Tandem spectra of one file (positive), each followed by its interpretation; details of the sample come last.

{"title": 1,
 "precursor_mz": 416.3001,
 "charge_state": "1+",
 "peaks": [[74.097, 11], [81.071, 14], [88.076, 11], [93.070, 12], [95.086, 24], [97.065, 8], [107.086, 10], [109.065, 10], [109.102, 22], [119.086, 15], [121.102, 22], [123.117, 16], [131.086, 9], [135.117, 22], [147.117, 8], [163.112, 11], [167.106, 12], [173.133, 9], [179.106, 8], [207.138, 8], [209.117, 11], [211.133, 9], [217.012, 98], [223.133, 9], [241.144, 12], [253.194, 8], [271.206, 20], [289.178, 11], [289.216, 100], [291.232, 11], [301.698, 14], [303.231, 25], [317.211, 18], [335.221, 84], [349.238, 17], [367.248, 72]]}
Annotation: Likely formula C22H38O6 ([M+NH4]+, ion C22H42NO6+). A better scan would help confirm this. Eluted at 9.8 min.
Peak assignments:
- m/z 81.071 C6H9+
- m/z 93.070 C7H9+
- m/z 95.086 C7H11+
- m/z 97.065 C6H9O+
- m/z 107.086 C8H11+
- m/z 109.065 C7H9O+
- m/z 109.102 C8H13+
- m/z 119.086 C9H11+
- m/z 121.102 C9H13+
- m/z 123.117 C9H15+
- m/z 131.086 C10H11+
- m/z 135.117 C10H15+
- m/z 147.117 C11H15+
- m/z 163.112 C11H15O+
- m/z 167.106 C10H15O2+
- m/z 173.133 C13H17+
- m/z 179.106 C11H15O2+
- m/z 207.138 C13H19O2+
- m/z 209.117 C12H17O3+
- m/z 211.133 C12H19O3+
- m/z 223.133 C13H19O3+
- m/z 241.144 C13H21O4+
- m/z 271.206 C19H27O+
- m/z 291.232 C19H31O2+
- m/z 317.211 C20H29O3+ (C2H13NO3 lost)
- m/z 349.238 C21H33O4+ (CH9NO2 lost)
- m/z 367.248 C21H35O5+ (CH7NO lost)

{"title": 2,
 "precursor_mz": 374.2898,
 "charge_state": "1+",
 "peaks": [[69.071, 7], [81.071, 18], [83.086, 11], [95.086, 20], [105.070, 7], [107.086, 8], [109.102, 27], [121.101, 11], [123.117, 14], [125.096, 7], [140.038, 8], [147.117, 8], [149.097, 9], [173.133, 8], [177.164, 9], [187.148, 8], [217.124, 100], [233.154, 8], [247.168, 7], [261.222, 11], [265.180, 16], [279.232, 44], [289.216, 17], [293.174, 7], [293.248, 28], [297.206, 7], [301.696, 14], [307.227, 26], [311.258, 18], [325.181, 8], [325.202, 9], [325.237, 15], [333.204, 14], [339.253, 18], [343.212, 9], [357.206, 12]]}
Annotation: Likely formula C20H36O5 ([M+NH4]+, ion C20H40NO5+). Eluted at 9.9 min.
Peak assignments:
- m/z 69.071 C5H9+
- m/z 81.071 C6H9+
- m/z 83.086 C6H11+
- m/z 95.086 C7H11+
- m/z 105.070 C8H9+
- m/z 107.086 C8H11+
- m/z 109.102 C8H13+
- m/z 121.101 C9H13+
- m/z 123.117 C9H15+
- m/z 125.096 C8H13O+
- m/z 147.117 C11H15+
- m/z 149.097 C10H13O+
- m/z 173.133 C13H17+
- m/z 177.164 C13H21+
- m/z 187.148 C14H19+
- m/z 261.222 C18H29O+
- m/z 279.232 C18H31O2+ (C2H9NO3 lost)
- m/z 289.216 C19H29O2+ (CH11NO3 lost)
- m/z 293.248 C19H33O2+ (CH7NO3 lost)
- m/z 297.206 C17H29O4+ (C3H11NO lost)
- m/z 307.227 C19H31O3+ (CH9NO2 lost)
- m/z 311.258 C19H35O3+ (CH5NO2 lost)

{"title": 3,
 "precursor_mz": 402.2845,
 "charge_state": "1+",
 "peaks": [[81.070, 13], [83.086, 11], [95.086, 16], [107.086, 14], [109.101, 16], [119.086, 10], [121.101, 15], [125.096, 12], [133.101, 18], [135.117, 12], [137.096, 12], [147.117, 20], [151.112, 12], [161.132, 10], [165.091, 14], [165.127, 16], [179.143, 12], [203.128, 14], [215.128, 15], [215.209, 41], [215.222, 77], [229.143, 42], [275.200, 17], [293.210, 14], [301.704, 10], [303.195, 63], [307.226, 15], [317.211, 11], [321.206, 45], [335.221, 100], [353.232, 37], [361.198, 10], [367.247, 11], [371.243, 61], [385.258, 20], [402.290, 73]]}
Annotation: Precursor loses NH3 to 385.258, CH5N to 371.243, H2O + NH3 to 367.247. By mass alone: 165.127 C11H17O+, 161.132 C12H17+, 151.112 C10H15O+, 147.117 C11H15+, 137.096 C9H13O+, 135.117 C10H15+, 133.101 C10H13+, 125.096 C8H13O+, 121.101 C9H13+, 119.086 C9H11+, 109.101 C8H13+, 107.086 C8H11+, 95.086 C7H11+, 83.086 C6H11+, 81.070 C6H9+. Eluted at 10.0 min.

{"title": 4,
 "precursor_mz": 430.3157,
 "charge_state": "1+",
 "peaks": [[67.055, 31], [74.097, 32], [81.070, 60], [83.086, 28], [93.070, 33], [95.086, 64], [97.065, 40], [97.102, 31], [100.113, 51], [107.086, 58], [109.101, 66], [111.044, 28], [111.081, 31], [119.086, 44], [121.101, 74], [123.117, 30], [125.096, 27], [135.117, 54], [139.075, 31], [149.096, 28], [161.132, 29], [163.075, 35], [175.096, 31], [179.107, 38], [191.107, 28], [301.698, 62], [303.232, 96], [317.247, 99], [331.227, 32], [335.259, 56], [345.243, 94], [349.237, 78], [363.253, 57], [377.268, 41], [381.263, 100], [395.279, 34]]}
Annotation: The ion is C23H44NO6+. Eluted at 10.0 min.
Peak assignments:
- m/z 67.055 C5H7+
- m/z 81.070 C6H9+
- m/z 83.086 C6H11+
- m/z 93.070 C7H9+
- m/z 95.086 C7H11+
- m/z 97.065 C6H9O+
- m/z 97.102 C7H13+
- m/z 107.086 C8H11+
- m/z 109.101 C8H13+
- m/z 111.044 C6H7O2+
- m/z 111.081 C7H11O+
- m/z 119.086 C9H11+
- m/z 121.101 C9H13+
- m/z 123.117 C9H15+
- m/z 125.096 C8H13O+
- m/z 135.117 C10H15+
- m/z 139.075 C8H11O2+
- m/z 149.096 C10H13O+
- m/z 161.132 C12H17+
- m/z 163.075 C10H11O2+
- m/z 175.096 C8H15O4+
- m/z 179.107 C11H15O2+
- m/z 191.107 C12H15O2+
- m/z 303.232 C20H31O2+
- m/z 317.247 C21H33O2+
- m/z 331.227 C21H31O3+ (C2H13NO3 lost)
- m/z 335.259 C21H35O3+ (C2H9NO3 lost)
- m/z 345.243 C22H33O3+ (CH11NO3 lost)
- m/z 349.237 C21H33O4+ (C2H11NO2 lost)
- m/z 363.253 C22H35O4+ (CH9NO2 lost)
- m/z 395.279 C23H39O5+ (H2O + NH3 lost)

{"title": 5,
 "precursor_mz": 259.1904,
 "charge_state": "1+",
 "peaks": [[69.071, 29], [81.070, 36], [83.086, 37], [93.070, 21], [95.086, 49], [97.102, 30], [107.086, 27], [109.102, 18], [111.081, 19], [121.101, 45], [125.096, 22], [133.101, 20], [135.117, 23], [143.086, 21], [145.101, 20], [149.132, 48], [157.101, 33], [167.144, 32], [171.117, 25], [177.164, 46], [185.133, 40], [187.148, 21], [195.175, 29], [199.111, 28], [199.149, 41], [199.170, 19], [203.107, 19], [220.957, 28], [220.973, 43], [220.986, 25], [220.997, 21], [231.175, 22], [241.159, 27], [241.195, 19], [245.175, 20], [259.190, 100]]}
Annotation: [M+H]+ of C14H26O4; a weak lead is Tetradecanedioic acid, O=C(O)CCCCCCCCCCCCC(=O)O or something close to it. Eluted at 10.0 min.
Structure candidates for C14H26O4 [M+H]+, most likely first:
- Tetradecanedioic acid, O=C(O)CCCCCCCCCCCCC(=O)O, p=0.25
- none of these, p=0.75
Peak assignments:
- m/z 69.071 C5H9+
- m/z 81.070 C6H9+
- m/z 83.086 C6H11+
- m/z 93.070 C7H9+
- m/z 95.086 C7H11+
- m/z 97.102 C7H13+
- m/z 107.086 C8H11+
- m/z 109.102 C8H13+
- m/z 111.081 C7H11O+
- m/z 121.101 C9H13+
- m/z 125.096 C8H13O+
- m/z 133.101 C10H13+
- m/z 135.117 C10H15+
- m/z 143.086 C11H11+
- m/z 145.101 C11H13+
- m/z 149.132 C11H17+
- m/z 157.101 C12H13+
- m/z 167.144 C11H19O+ (C3H8O3 lost)
- m/z 171.117 C13H15+ (CH12O4 lost)
- m/z 177.164 C13H21+ (CH6O4 lost)
- m/z 187.148 C14H19+ (H8O4 lost)
- m/z 195.175 C13H23O+ (CH2O2 + H2O lost)
- m/z 199.170 C12H23O2+ (C2H4O2 lost)
- m/z 245.175 C13H25O4+ (CH2 lost)
- m/z 259.190 C14H27O4+ (precursor)

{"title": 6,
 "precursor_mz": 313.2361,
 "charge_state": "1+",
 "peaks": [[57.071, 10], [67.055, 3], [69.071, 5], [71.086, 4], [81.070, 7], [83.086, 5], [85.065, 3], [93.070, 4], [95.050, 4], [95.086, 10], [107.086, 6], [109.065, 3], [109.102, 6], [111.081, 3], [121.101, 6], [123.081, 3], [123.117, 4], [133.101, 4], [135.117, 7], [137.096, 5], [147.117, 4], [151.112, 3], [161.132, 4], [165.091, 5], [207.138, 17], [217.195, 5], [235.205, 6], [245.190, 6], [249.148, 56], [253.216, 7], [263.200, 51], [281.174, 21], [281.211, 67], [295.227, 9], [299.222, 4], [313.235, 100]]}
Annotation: Precursor loses H2O to 295.227, CH4O to 281.211, C2H4O2 to 253.216. By mass alone: 151.112 C10H15O+, 137.096 C9H13O+, 135.117 C10H15+, 123.117 C9H15+, 123.081 C8H11O+, 121.101 C9H13+, 111.081 C7H11O+, 109.102 C8H13+, 109.065 C7H9O+, 107.086 C8H11+, 95.086 C7H11+, 95.050 C6H7O+, 93.070 C7H9+, 83.086 C6H11+, 81.070 C6H9+, 71.086 C5H11+. Eluted at 10.0 min.

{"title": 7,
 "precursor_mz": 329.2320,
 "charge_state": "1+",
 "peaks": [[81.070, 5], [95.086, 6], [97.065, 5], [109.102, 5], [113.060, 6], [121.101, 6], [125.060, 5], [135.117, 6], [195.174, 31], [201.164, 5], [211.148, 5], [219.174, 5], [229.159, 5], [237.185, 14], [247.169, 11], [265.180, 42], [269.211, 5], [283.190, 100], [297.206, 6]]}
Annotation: Likely formula C18H32O5 ([M+H]+, ion C18H33O5+). Eluted at 10.0 min.
Peak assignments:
- m/z 81.070 C6H9+
- m/z 95.086 C7H11+
- m/z 97.065 C6H9O+
- m/z 109.102 C8H13+
- m/z 113.060 C6H9O2+
- m/z 121.101 C9H13+
- m/z 125.060 C7H9O2+
- m/z 135.117 C10H15+
- m/z 195.174 C13H23O+
- m/z 201.164 C15H21+
- m/z 211.148 C16H19+
- m/z 219.174 C15H23O+
- m/z 229.159 C16H21O+
- m/z 237.185 C15H25O2+ (C3H8O3 lost)
- m/z 247.169 C16H23O2+ (C2H10O3 lost)
- m/z 265.180 C16H25O3+ (C2H8O2 lost)
- m/z 269.211 C16H29O3+ (C2H4O2 lost)
- m/z 283.190 C16H27O4+ (C2H6O lost)
- m/z 297.206 C17H29O4+ (CH4O lost)

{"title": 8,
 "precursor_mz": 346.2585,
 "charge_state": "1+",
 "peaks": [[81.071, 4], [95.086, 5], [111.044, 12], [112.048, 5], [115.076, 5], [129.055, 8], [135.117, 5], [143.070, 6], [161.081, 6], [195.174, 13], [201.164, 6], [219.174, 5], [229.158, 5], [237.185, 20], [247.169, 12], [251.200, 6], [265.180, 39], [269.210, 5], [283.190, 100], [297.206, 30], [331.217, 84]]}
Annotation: Likely formula C18H32O5 ([M+NH4]+, ion C18H36NO5+). Eluted at 10.1 min.
Peak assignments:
- m/z 81.071 C6H9+
- m/z 95.086 C7H11+
- m/z 111.044 C6H7O2+
- m/z 115.076 C6H11O2+
- m/z 129.055 C6H9O3+
- m/z 135.117 C10H15+
- m/z 143.070 C7H11O3+
- m/z 161.081 C7H13O4+
- m/z 195.174 C13H23O+
- m/z 201.164 C15H21+
- m/z 219.174 C15H23O+
- m/z 237.185 C15H25O2+
- m/z 247.169 C16H23O2+ (C2H13NO3 lost)
- m/z 251.200 C16H27O2+ (C2H9NO3 lost)
- m/z 265.180 C16H25O3+ (C2H11NO2 lost)
- m/z 283.190 C16H27O4+ (C2H9NO lost)
- m/z 297.206 C17H29O4+ (CH7NO lost)

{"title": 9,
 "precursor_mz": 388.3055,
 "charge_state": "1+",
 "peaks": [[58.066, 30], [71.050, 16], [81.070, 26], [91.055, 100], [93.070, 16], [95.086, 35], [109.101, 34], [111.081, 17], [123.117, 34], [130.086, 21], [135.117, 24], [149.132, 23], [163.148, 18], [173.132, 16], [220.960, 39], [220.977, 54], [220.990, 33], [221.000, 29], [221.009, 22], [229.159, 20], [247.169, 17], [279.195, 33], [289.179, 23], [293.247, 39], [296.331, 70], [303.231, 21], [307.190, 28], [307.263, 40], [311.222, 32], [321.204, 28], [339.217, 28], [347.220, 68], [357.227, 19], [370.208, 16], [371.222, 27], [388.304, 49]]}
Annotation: Best ion formula, uncertain: C21H42NO5+. A better scan would help confirm this. Eluted at 10.1 min.
Peak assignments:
- m/z 71.050 C4H7O+
- m/z 81.070 C6H9+
- m/z 91.055 C7H7+
- m/z 93.070 C7H9+
- m/z 95.086 C7H11+
- m/z 109.101 C8H13+
- m/z 111.081 C7H11O+
- m/z 123.117 C9H15+
- m/z 135.117 C10H15+
- m/z 149.132 C11H17+
- m/z 163.148 C12H19+
- m/z 173.132 C13H17+
- m/z 307.263 C20H35O2+ (CH7NO3 lost)
- m/z 311.222 C18H31O4+ (C3H11NO lost)
- m/z 388.304 C21H42NO5+ (precursor)

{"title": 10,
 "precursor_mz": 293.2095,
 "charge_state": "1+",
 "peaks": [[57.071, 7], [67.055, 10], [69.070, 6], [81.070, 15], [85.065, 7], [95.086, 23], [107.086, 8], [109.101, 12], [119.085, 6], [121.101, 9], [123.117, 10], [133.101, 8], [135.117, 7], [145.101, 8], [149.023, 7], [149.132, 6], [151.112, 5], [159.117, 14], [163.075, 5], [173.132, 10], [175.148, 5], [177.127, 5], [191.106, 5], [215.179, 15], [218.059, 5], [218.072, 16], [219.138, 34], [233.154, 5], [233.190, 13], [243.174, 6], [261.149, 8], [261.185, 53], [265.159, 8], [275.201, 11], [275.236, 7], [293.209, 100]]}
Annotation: Precursor loses H2O to 275.201, CH4O to 261.185, C2H4O2 to 233.190. By mass alone: 159.117 C12H15+, 151.112 C10H15O+, 149.132 C11H17+, 135.117 C10H15+, 133.101 C10H13+, 123.117 C9H15+, 121.101 C9H13+, 119.085 C9H11+, 109.101 C8H13+, 107.086 C8H11+, 95.086 C7H11+, 85.065 C5H9O+, 81.070 C6H9+, 69.070 C5H9+. Eluted at 10.2 min.

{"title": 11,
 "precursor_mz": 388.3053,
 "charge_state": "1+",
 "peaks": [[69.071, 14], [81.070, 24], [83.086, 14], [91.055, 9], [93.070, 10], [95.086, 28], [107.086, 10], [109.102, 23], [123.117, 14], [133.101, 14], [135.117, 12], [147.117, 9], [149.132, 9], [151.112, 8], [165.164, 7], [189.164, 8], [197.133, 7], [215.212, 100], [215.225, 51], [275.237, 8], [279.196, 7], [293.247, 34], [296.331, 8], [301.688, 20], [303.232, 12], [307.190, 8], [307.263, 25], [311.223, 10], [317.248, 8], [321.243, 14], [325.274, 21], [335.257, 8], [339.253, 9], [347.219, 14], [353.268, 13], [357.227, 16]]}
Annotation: Best ion formula, uncertain: C21H42NO5+. A better scan would help confirm this. Eluted at 10.2 min.
Peak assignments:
- m/z 69.071 C5H9+
- m/z 81.070 C6H9+
- m/z 83.086 C6H11+
- m/z 91.055 C7H7+
- m/z 93.070 C7H9+
- m/z 95.086 C7H11+
- m/z 107.086 C8H11+
- m/z 109.102 C8H13+
- m/z 123.117 C9H15+
- m/z 133.101 C10H13+
- m/z 135.117 C10H15+
- m/z 147.117 C11H15+
- m/z 149.132 C11H17+
- m/z 151.112 C10H15O+
- m/z 165.164 C12H21+
- m/z 189.164 C14H21+
- m/z 197.133 C15H17+
- m/z 275.237 C19H31O+
- m/z 303.232 C20H31O2+ (CH11NO3 lost)
- m/z 307.263 C20H35O2+ (CH7NO3 lost)
- m/z 311.223 C18H31O4+ (C3H11NO lost)
- m/z 317.248 C21H33O2+ (H9NO3 lost)
- m/z 321.243 C20H33O3+ (CH9NO2 lost)
- m/z 325.274 C20H37O3+ (CH5NO2 lost)
- m/z 339.253 C20H35O4+ (CH7NO lost)
- m/z 353.268 C21H37O4+ (H2O + NH3 lost)

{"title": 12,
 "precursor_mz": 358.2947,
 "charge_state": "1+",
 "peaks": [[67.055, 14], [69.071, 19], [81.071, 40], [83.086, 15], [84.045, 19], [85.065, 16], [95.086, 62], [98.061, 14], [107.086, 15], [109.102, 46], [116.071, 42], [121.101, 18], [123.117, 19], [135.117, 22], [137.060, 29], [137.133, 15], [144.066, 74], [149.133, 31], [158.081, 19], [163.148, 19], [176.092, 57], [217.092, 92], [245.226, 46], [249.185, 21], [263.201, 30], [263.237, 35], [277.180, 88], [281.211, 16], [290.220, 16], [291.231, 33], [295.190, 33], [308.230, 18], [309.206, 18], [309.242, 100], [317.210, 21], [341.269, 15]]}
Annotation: Best ion formula, uncertain: C20H40NO4+. Eluted at 10.3 min.
Peak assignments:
- m/z 67.055 C5H7+
- m/z 69.071 C5H9+
- m/z 81.071 C6H9+
- m/z 83.086 C6H11+
- m/z 85.065 C5H9O+
- m/z 95.086 C7H11+
- m/z 107.086 C8H11+
- m/z 109.102 C8H13+
- m/z 121.101 C9H13+
- m/z 123.117 C9H15+
- m/z 135.117 C10H15+
- m/z 137.060 C8H9O2+
- m/z 137.133 C10H17+
- m/z 149.133 C11H17+
- m/z 158.081 C7H12NO3+
- m/z 163.148 C12H19+
- m/z 176.092 C7H14NO4+
- m/z 245.226 C18H29+
- m/z 263.201 C17H27O2+ (C3H13NO2 lost)
- m/z 263.237 C18H31O+ (C2H9NO3 lost)
- m/z 281.211 C17H29O3+ (C3H11NO lost)
- m/z 309.242 C19H33O3+ (CH7NO lost)
- m/z 341.269 C20H37O4+ (NH3 lost)

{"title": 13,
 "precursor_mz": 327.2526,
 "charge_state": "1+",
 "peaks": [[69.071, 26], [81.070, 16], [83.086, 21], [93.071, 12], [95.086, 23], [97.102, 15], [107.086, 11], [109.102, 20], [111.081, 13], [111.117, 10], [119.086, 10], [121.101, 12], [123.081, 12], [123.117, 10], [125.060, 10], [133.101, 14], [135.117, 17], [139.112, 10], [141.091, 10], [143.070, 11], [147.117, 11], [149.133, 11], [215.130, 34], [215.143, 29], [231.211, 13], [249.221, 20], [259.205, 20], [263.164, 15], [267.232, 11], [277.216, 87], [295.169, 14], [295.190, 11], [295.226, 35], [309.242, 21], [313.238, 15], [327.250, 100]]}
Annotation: Precursor loses H2O to 309.242, CH4O to 295.226, C2H4O2 to 267.232. By mass alone: 149.133 C11H17+, 143.070 C7H11O3+, 141.091 C8H13O2+, 139.112 C9H15O+, 135.117 C10H15+, 125.060 C7H9O2+, 123.117 C9H15+, 123.081 C8H11O+, 121.101 C9H13+, 119.086 C9H11+, 111.117 C8H15+, 111.081 C7H11O+, 109.102 C8H13+, 107.086 C8H11+, 97.102 C7H13+, 95.086 C7H11+, 93.071 C7H9+, 83.086 C6H11+, 81.070 C6H9+, 69.071 C5H9+. Eluted at 10.3 min.

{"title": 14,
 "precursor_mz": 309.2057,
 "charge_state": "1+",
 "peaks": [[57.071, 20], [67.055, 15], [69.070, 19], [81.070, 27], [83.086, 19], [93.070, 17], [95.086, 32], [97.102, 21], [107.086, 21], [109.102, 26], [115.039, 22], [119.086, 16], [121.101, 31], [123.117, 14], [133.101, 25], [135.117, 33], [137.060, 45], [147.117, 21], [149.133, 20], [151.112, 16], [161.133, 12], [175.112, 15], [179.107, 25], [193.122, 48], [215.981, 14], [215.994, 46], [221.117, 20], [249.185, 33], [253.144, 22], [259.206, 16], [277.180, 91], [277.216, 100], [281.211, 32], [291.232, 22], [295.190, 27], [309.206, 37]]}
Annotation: Best ion formula, uncertain: C18H29O4+. Eluted at 10.3 min.
Peak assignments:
- m/z 57.071 C4H9+
- m/z 67.055 C5H7+
- m/z 69.070 C5H9+
- m/z 81.070 C6H9+
- m/z 83.086 C6H11+
- m/z 93.070 C7H9+
- m/z 95.086 C7H11+
- m/z 97.102 C7H13+
- m/z 107.086 C8H11+
- m/z 109.102 C8H13+
- m/z 115.039 C5H7O3+
- m/z 119.086 C9H11+
- m/z 121.101 C9H13+
- m/z 123.117 C9H15+
- m/z 133.101 C10H13+
- m/z 135.117 C10H15+
- m/z 137.060 C8H9O2+
- m/z 147.117 C11H15+
- m/z 149.133 C11H17+
- m/z 151.112 C10H15O+
- m/z 161.133 C12H17+
- m/z 175.112 C12H15O+
- m/z 179.107 C11H15O2+
- m/z 193.122 C12H17O2+
- m/z 221.117 C13H17O3+ (C5H12O lost)
- m/z 249.185 C16H25O2+ (C2H4O2 lost)
- m/z 253.144 C14H21O4+ (C4H8 lost)
- m/z 277.180 C17H25O3+ (CH4O lost)
- m/z 281.211 C17H29O3+ (CO lost)
- m/z 295.190 C17H27O4+ (CH2 lost)
- m/z 309.206 C18H29O4+ (precursor)

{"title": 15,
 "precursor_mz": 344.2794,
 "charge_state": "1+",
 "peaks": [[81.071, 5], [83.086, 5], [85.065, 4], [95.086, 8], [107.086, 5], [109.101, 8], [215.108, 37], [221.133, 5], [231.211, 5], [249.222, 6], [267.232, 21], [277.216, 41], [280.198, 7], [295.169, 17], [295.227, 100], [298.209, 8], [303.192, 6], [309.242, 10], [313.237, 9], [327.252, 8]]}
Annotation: [M+NH4]+ of C19H34O4; a weak lead is methyl 7,12-dioxooctadecanoate, CCCCCCC(=O)CCCCC(=O)CCCCCC(=O)OC or something close to it. Eluted at 10.3 min.
Peak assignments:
- m/z 81.071 C6H9+
- m/z 83.086 C6H11+
- m/z 85.065 C5H9O+
- m/z 95.086 C7H11+
- m/z 107.086 C8H11+
- m/z 109.101 C8H13+
- m/z 231.211 C17H27+
- m/z 249.222 C17H29O+ (C2H9NO3 lost)
- m/z 267.232 C17H31O2+ (C2H7NO2 lost)
- m/z 277.216 C18H29O2+ (CH9NO2 lost)
- m/z 295.227 C18H31O3+ (CH7NO lost)
- m/z 313.237 C18H33O4+ (CH5N lost)

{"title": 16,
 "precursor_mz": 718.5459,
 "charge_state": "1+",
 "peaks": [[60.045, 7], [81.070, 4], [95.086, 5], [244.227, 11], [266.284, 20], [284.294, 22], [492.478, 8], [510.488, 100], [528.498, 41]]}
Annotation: Likely formula C39H75NO10 ([M+H]+, ion C39H76NO10+). Eluted at 10.3 min.
Structure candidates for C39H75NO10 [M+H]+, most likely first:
- CCCCCCCCCCCCCCCC(O)C(COC1OC(C(=O)OC)C(O)C(O)C1O)NC(=O)C(O)CCCCCCCCCCCC, p=0.16
- none of these, p=0.84
Peak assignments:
- m/z 60.045 C2H6NO+
- m/z 81.070 C6H9+
- m/z 95.086 C7H11+
- m/z 244.227 C14H30NO2+
- m/z 266.284 C18H36N+
- m/z 284.294 C18H38NO+
- m/z 492.478 C32H62NO2+
- m/z 510.488 C32H64NO3+
- m/z 528.498 C32H66NO4+

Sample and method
Species named by the depositors: Synechococcus and Environmental
Instrument: Q-Exactive HF
Preparation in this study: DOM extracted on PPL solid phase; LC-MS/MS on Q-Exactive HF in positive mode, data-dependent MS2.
Run details: method: Q-Exactive HF, positive mode, MS2
Study: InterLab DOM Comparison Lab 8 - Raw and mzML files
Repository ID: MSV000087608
